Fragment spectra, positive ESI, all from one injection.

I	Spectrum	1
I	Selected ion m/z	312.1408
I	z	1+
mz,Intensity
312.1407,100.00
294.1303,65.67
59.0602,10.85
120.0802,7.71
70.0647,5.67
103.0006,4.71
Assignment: Ion formula probably C13H23NNaO6+. This ion alone may not settle the call. Confidence 0.66. It comes off at 169 s. CE 35.
Peak formulas, by exact mass: 70.0647 = C4H8N+ | 103.0006 = CH4NaO4+ | 120.0802 = C8H10N+ | 294.1303 = C13H21NNaO5+ loss of H2O | 312.1407 = C13H23NNaO6+ precursor

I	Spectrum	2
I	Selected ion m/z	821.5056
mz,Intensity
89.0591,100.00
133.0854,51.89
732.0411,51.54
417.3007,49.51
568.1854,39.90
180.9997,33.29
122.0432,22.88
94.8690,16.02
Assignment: Unknown. It comes off at 170 s. CE 35.

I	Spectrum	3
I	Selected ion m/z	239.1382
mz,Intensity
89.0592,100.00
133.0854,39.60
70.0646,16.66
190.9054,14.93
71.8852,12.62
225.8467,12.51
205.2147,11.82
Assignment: Ion formula probably C12H19N2O3+. Confidence 0.68. The spectrum may be mixed. It comes off at 171 s. CE 35.
Peak formulas, by exact mass: 70.0646 = C4H8N+

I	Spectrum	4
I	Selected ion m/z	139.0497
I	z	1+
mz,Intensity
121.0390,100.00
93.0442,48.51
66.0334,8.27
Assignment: Likely Urocanic acid, O=C(O)C=Cc1cnc[nH]1 or a close isomer (C6H6N2O2, [M+H]+). Confidence 0.74. It comes off at 172 s. CE 35.
Peak formulas, by exact mass: 66.0334 = C4H4N+ loss of C2H3NO2 | 93.0442 = C5H5N2+ loss of CH2O2 | 121.0390 = C6H5N2O+ loss of H2O
Possible structures for C6H6N2O2 [M+H]+ (probability): Urocanic acid, O=C(O)C=Cc1cnc[nH]1, p=20% | something else, p=80%

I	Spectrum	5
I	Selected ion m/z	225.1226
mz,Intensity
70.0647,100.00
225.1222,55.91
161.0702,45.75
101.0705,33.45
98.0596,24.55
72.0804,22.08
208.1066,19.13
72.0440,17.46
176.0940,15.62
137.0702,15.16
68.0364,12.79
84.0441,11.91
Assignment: C11H17N2O3+; most likely C11H16N2O3 as [M+H]+. No structure assigned. Confidence 0.71. The spectrum may be mixed. It comes off at 172 s. CE 35.
Peak formulas, by exact mass: 70.0647 = C4H8N+ | 72.0440 = C3H6NO+ | 72.0804 = C4H10N+ | 84.0441 = C4H6NO+ | 98.0596 = C5H8NO+ | 101.0705 = C4H9N2O+ | 137.0702 = C7H9N2O+ loss of C4H8O2 | 161.0702 = C9H9N2O+ loss of C2H8O2 | 176.0940 = C10H12N2O+• | 225.1222 = C11H17N2O3+ precursor

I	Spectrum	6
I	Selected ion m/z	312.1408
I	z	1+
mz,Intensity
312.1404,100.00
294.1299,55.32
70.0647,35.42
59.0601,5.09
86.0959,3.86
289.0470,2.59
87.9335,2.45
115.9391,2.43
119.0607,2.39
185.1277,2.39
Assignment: Mass differences fit H2O to 294.1299. Tentative formulas, best first: C19H22NOS+ (60% of fragment height); C13H23NNaO6+ (60% of fragment height). It comes off at 172 s. CE 35.

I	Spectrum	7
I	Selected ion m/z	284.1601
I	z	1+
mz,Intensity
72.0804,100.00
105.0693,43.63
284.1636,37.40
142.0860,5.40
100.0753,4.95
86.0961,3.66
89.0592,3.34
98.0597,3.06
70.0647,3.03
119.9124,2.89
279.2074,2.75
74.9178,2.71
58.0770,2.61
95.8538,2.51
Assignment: Ion formula probably C13H22N3O4+. Confidence 0.86. It comes off at 173 s. CE 35.
Peak formulas, by exact mass: 72.0804 = C4H10N+ | 100.0753 = C5H10NO+ | 105.0693 = C8H9+ | 142.0860 = C7H12NO2+

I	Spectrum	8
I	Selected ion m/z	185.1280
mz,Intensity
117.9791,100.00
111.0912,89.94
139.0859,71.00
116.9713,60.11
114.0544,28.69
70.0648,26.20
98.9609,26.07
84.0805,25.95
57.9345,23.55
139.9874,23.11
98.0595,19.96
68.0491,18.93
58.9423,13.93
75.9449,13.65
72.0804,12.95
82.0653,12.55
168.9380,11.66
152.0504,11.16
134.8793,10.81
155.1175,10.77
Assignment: C9H17N2O2+; most likely C9H16N2O2 as [M+H]+. No structure assigned. This scan alone may not settle the call. Confidence 0.76. The spectrum may be mixed. It comes off at 173 s. CE 35.
Peak formulas, by exact mass: 68.0491 = C4H6N+ | 70.0648 = C4H8N+ | 72.0804 = C4H10N+ | 82.0653 = C5H8N+ | 84.0805 = C5H10N+ | 98.0595 = C5H8NO+ loss of C4H9NO | 111.0912 = C6H11N2+ loss of C3H6O2 | 114.0544 = C5H8NO2+ loss of C4H9N | 139.0859 = C7H11N2O+ loss of C2H6O | 155.1175 = C8H15N2O+ loss of CH2O
Possible structures for C9H16N2O2 [M+H]+ (probability): N-[3-(2-oxopyrrolidin-1-yl)propyl]acetamide, CC(=O)NCCCN1CCCC1=O, p=25% | something else, p=75%

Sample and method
Organism: Homo sapiens
MS platform: Obitrap ID-X Tribrid
Time: 834 days post-mortem
Method: HILIC, positive ESI, metabolomics
Clinical group: deceased body donor
Material: tibial bone
Decomposition stage: Skeletonised
Dataset: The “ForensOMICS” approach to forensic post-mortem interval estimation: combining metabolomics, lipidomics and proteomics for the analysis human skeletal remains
